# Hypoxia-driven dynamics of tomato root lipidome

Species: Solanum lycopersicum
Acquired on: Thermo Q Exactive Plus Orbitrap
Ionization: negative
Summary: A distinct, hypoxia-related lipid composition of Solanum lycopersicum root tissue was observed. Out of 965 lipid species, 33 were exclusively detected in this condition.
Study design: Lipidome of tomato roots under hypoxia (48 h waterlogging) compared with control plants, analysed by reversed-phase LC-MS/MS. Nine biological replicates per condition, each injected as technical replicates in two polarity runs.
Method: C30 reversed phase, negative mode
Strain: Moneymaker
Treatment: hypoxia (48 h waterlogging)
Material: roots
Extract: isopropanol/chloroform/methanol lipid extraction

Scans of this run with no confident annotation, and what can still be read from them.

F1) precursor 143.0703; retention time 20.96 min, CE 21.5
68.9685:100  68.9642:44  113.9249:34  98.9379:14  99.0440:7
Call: Reads as inorganic or metal-containing ion. A better scan would help confirm this. Confidence 0.78. The spectrum may be mixed.

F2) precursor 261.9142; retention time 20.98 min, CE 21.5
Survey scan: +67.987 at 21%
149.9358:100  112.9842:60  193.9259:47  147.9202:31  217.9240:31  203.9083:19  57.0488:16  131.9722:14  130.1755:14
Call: Reads as inorganic or metal-containing ion. Confidence 0.80.

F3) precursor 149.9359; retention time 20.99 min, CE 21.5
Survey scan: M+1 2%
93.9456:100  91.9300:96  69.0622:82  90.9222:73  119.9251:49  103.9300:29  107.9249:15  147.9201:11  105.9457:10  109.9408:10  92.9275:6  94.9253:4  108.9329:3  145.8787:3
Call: Reads as inorganic or metal-containing ion. Confidence 0.80.
